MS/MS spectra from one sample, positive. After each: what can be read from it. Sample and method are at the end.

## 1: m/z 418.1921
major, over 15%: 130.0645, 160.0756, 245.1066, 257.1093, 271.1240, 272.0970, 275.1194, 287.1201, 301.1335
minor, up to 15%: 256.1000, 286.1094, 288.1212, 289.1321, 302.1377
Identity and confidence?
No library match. No confident formula. Observed at 7.2 min.

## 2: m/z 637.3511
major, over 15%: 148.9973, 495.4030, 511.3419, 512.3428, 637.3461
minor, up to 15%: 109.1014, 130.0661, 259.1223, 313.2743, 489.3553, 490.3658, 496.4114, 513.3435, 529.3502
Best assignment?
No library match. No confident formula. Fragments with one fitting formula: 130.0661 C9H8N+, 109.1014 C8H13+. Observed at 8.4 min.

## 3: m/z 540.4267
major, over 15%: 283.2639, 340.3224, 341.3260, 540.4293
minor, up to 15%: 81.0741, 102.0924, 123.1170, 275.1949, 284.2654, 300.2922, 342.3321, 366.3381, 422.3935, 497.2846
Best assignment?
C31H58NO6+; most likely C31H57NO6 as [M+H]+. No structure assigned. Likely class: Fatty Acyls. Confidence 0.81. Observed at 8.5 min.
Fragment ions: 102.0924 C5H12NO+; 123.1170 C9H15+; 283.2639 C18H35O2+; 340.3224 C21H42NO2+; 366.3381 C23H44NO2+; 540.4293 precursor
Structure candidates for C31H57NO6 [M+H]+, most likely first: CCCCCCCCCCCCCCCC(=O)OCCN1C(C)(C)CC(OC(=O)CCC(=O)O)CC1(C)C (in silico) 0.23; none of these 0.77

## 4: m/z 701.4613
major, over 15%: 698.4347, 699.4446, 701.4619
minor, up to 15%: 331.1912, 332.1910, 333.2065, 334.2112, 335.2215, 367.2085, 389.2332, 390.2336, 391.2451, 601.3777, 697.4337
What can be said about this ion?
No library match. Formula candidates: C43H59F2N4O2+ (score 0.18, explains 96%). Observed at 8.3 min.

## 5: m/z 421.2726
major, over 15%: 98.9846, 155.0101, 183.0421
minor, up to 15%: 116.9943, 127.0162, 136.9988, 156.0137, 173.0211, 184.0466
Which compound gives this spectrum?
Ion formula probably C21H42O6P+. Confidence 0.58. Observed at 7.9 min.
Fragment ions: 98.9846 H4O4P+; 155.0101 C3H8O5P+; 183.0421 C5H12O5P+

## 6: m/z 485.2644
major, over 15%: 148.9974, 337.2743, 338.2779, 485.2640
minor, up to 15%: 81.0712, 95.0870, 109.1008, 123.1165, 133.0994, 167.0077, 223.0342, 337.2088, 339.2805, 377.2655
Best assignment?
Tentatively CCCCCC=CCC=CCCCCCCCC(=O)OCC(O)COP(=O)(O)OCC or a related isomer (C23H43O7P, [M+Na]+). Likely class: Glycerophospholipids. Confidence 0.52. Observed at 7.5 min.
Fragment ions: 109.1008 C8H13+; 123.1165 C9H15+; 148.9974 C2H7NaO4P+; 167.0077 C2H9NaO5P+; 223.0342 C5H13NaO6P+; 337.2743 C21H37O3+; 485.2640 precursor
Structure candidates for C23H43O7P [M+Na]+, most likely first: CCCCCC=CCC=CCCCCCCCC(=O)OCC(O)COP(=O)(O)OCC 0.35; CCCCCC=CCC=CCCCCCCCC(=O)OCC(O)COP(=O)(OC)OC (in silico) 0.07; none of these 0.58

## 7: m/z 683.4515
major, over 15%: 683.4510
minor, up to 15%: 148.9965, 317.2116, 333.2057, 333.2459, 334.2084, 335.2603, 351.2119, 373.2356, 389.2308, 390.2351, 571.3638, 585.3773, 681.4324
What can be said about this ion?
C39H64NaO8+; most likely C39H64O8 as [M+Na]+. No structure assigned. Confidence 0.87. Observed at 8.6 min.
Fragment ions: 317.2116 C20H29O3+; 335.2603 C21H35O3+; 683.4510 precursor

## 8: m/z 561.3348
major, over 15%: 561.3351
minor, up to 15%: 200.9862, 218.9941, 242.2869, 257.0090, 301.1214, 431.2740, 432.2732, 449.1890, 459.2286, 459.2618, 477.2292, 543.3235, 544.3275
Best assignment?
Ion formula probably C29H50N2NaO5S+. Confidence 0.74. Observed at 8.0 min.
Fragment ions: 200.9862 C7H5O5S+; 459.2286 C23H36N2NaO4S+; 459.2618 C24H40N2NaO3S+; 543.3235 C29H48N2NaO4S+ (H2O lost); 544.3275 C29H49N2NaO4S+•; 561.3351 precursor

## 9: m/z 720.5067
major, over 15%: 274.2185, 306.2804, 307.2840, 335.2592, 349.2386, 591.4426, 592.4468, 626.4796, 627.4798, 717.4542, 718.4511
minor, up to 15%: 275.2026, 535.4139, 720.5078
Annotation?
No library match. No confident formula. Observed at 8.5 min.

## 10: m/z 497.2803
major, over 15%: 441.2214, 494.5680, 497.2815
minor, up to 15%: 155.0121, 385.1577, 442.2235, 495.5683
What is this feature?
Composition C28H43NaO4P+; not identified further. This ion alone may not settle the call. Observed at 8.4 min.

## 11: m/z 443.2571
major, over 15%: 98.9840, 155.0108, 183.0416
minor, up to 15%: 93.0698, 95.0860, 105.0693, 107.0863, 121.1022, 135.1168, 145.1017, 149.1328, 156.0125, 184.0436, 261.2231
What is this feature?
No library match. Formula candidates: C23H40O6P+ (score 0.57, explains 92%). If right, neutral C23H39O6P, [M+H]+. If C23H40O6P+: fragments: 261.2231 C18H29O+, 183.0416 C5H12O5P+, 155.0108 C3H8O5P+, 149.1328 C11H17+, 135.1168 C10H15+, 98.9840 H4O4P+. Observed at 7.2 min.

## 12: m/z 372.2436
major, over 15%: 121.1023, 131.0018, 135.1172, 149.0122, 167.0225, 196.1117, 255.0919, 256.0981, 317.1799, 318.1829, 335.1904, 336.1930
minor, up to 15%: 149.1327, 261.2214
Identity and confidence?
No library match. No confident formula. Fragments with one fitting formula: 149.1327 C11H17+, 135.1172 C10H15+, 121.1023 C9H13+. Observed at 7.7 min.

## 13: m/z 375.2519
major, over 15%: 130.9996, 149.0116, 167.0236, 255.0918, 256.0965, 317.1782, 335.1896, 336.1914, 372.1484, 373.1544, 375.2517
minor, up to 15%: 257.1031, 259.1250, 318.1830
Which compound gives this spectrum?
Composition C21H36NaO4+; not identified further. This ion alone may not settle the call. Some main peaks are unassigned, so the spectrum may be mixed. Observed at 7.7 min.

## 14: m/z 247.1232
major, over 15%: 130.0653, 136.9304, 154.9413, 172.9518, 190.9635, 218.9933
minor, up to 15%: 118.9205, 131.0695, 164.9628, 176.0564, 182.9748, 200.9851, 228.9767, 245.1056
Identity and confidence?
C17H15N2+; most likely C17H14N2 as [M+H]+. No structure assigned. Some main peaks are unassigned, so the spectrum may be mixed. Observed at 7.2 min.

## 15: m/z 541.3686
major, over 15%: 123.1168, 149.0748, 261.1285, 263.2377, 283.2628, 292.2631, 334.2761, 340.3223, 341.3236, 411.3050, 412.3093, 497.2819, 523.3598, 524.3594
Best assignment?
C29H53N2O5S+; most likely C29H52N2O5S as [M+H]+. No structure assigned. Likely class: Fatty Acyls. Confidence 0.85. Observed at 8.3 min.
Fragment ions: 123.1168 C9H15+; 149.0748 C5H13N2OS+; 263.2377 C18H31O+; 283.2628 C18H35O2+; 292.2631 C19H34NO+; 340.3223 C21H42NO2+; 523.3598 C29H51N2O4S+ (H2O lost)
Structure candidates for C29H52N2O5S [M+H]+, most likely first: CCCCCC=CCC=CCCCCCCCC(=O)SCCNC(=O)CCNC(=O)C(O)C(C)(C)CO (in silico) 0.21; none of these 0.79

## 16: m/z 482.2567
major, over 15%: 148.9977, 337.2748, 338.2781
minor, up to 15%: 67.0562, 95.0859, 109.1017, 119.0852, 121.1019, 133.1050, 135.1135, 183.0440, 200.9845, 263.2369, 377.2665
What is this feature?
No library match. No confident formula. Fragments with one fitting formula: 109.1017 C8H13+, 95.0859 C7H11+. Observed at 7.5 min.

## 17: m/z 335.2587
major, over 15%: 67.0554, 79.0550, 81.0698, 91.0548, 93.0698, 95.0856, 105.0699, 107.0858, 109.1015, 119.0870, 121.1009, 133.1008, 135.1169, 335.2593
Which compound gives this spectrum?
A weak lead: MG 18:3, C21H36O4, [M+H-H2O]+. Confidence 0.68. Observed at 7.7 min.
Fragment ions: 67.0554 C5H7+; 79.0550 C6H7+; 81.0698 C6H9+; 91.0548 C7H7+; 93.0698 C7H9+; 95.0856 C7H11+; 105.0699 C8H9+; 107.0858 C8H11+; 109.1015 C8H13+; 121.1009 C9H13+; 133.1008 C10H13+; 135.1169 C10H15+; 335.2593 precursor

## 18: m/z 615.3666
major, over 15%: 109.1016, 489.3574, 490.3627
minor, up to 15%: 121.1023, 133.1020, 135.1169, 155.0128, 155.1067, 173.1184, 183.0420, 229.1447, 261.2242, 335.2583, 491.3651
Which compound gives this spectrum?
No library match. No confident formula. Fragments with one fitting formula: 135.1169 C10H15+, 121.1023 C9H13+, 109.1016 C8H13+. Observed at 8.4 min.

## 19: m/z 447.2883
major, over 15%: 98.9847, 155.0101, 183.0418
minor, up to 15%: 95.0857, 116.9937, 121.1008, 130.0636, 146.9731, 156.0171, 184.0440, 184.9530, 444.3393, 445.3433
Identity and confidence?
A weak lead: LPA 20:1, C23H45O7P, [M+H-H2O]+. This ion alone may not settle the call. Confidence 0.52. Observed at 8.1 min.
Fragment ions: 98.9847 H4O4P+; 155.0101 C3H8O5P+; 183.0418 C5H12O5P+

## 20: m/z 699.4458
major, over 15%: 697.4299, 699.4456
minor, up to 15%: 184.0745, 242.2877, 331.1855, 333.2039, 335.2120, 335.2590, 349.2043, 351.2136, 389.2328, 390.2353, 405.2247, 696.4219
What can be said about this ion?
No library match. Formula candidates: C43H57F2N4O2+ (score 0.15, explains 96%). Observed at 8.0 min.

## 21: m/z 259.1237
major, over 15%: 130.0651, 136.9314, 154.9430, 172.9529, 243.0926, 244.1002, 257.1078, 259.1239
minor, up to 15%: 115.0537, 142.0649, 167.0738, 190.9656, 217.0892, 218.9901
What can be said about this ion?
Composition C18H15N2+; not identified further. Observed at 7.9 min.

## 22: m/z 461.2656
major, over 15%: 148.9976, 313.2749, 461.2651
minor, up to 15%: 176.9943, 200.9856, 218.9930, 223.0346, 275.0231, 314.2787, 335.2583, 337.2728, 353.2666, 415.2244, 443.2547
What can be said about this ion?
Tentatively CCCCCCCCCCCCCCCC(=O)OCC(O)COP(=O)(O)OCC or a related isomer (C21H43O7P, [M+Na]+). Likely class: Glycerophospholipids. Confidence 0.65. Observed at 7.9 min.
Fragment ions: 148.9976 C2H7NaO4P+; 223.0346 C5H13NaO6P+; 313.2749 C19H37O3+; 337.2728 C19H38NaO3+; 415.2244 C19H37NaO6P+ (C2H6O lost); 443.2547 C21H41NaO6P+ (H2O lost); 461.2651 precursor
Structure candidates for C21H43O7P [M+Na]+, most likely first: CCCCCCCCCCCCCCCC(=O)OCC(O)COP(=O)(O)OCC 0.65; none of these 0.35

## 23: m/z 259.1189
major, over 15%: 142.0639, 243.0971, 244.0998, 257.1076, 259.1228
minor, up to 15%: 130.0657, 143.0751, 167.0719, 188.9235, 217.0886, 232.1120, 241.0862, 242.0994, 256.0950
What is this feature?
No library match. No confident formula. Fragments with one fitting formula: 130.0657 C9H8N+. Observed at 7.2 min.

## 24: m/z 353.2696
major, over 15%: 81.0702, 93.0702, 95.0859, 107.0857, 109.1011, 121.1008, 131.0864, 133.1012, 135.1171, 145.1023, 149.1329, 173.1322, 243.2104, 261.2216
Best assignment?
Likely the lipid MG 18:3 (C21H36O4, [M+H]+). Confidence 0.82. Observed at 7.7 min.
Fragment ions: 81.0702 C6H9+; 93.0702 C7H9+; 95.0859 C7H11+; 107.0857 C8H11+; 109.1011 C8H13+; 121.1008 C9H13+; 131.0864 C10H11+; 133.1012 C10H13+; 135.1171 C10H15+; 145.1023 C11H13+; 149.1329 C11H17+; 173.1322 C13H17+; 243.2104 C18H27+; 261.2216 C18H29O+ (C3H8O3 lost)

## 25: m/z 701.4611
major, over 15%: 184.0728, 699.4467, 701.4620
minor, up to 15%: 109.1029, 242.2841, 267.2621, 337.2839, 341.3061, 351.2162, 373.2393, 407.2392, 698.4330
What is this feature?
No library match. Formula candidates: C43H59F2N4O2+ (score 0.20, explains 87%). Observed at 7.5 min.

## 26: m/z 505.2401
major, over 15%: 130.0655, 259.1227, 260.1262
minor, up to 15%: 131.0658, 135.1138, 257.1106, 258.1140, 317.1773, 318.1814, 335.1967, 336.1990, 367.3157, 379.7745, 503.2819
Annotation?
Ion formula probably C35H29N4+. Confidence 0.54. Observed at 7.7 min.
Fragment ions: 130.0655 C9H8N+; 259.1227 C18H15N2+; 317.1773 C20H21N4+
Structure candidates for C35H28N4 [M+H]+, most likely first: c1ccc2c(Cc3[nH]c4ccccc4c3Cc3[nH]c4ccccc4c3Cc3c[nH]c4ccccc34)c[nH]c2c1 0.30; none of these 0.70

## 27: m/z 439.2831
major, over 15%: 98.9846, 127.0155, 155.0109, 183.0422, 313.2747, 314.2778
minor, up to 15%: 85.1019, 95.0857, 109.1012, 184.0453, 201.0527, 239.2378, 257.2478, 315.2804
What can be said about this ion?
Tentatively CCCCCCCCCCCCCCCC(=O)OCC(O)COP(=O)(O)OCC or a related isomer (C21H43O7P, [M+H]+). Likely class: Glycerophospholipids. Confidence 0.69. Observed at 7.9 min.
Fragment ions: 98.9846 H4O4P+; 127.0155 C2H8O4P+; 155.0109 C3H8O5P+; 183.0422 C5H12O5P+; 201.0527 C5H14O6P+; 313.2747 C19H37O3+
Structure candidates for C21H43O7P [M+H]+, most likely first: CCCCCCCCCCCCCCCC(=O)OCC(O)COP(=O)(O)OCC 0.69; CCCCCCCCCCCCCCCC(=O)OCC(O)COP(=O)(OC)OC 0.07; none of these 0.24

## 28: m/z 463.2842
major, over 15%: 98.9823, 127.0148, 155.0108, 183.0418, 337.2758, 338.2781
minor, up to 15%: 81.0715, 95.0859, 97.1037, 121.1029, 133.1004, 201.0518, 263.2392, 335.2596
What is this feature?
Tentatively CCCCCC=CCC=CCCCCCCCC(=O)OCC(O)COP(=O)(O)OCC or a related isomer (C23H43O7P, [M+H]+). Likely class: Glycerophospholipids. Confidence 0.52. Observed at 7.7 min.
Fragment ions: 95.0859 C7H11+; 127.0148 C2H8O4P+; 133.1004 C10H13+; 155.0108 C3H8O5P+; 183.0418 C5H12O5P+; 201.0518 C5H14O6P+; 335.2596 C21H35O3+; 337.2758 C21H37O3+
Structure candidates for C23H43O7P [M+H]+, most likely first: CCCCCC=CCC=CCCCCCCCC(=O)OCC(O)COP(=O)(O)OCC 0.41; CCCCCC=CCC=CCCCCCCCC(=O)OC(CO)COP(=O)(O)OCC (in silico) 0.05; none of these 0.54

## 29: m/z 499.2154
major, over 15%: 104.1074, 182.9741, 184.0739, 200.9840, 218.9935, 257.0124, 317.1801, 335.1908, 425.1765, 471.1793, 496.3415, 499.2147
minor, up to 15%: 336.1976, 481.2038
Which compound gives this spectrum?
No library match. No confident formula. Precursor loses H2O to 481.2038. Fragments with one fitting formula: 104.1074 C5H14NO+. Observed at 7.1 min.

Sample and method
Source given for the study: food metagenome
Mass spectrometer: maXis
Extract: ethanol
Method: C18 RP-UHPLC, maXis Impact QTOF, positive mode
Treatment: raw
Material: brussel sprout
Project: Qiime2 Metabolomics Plugin - Tutorial - Categorical Data
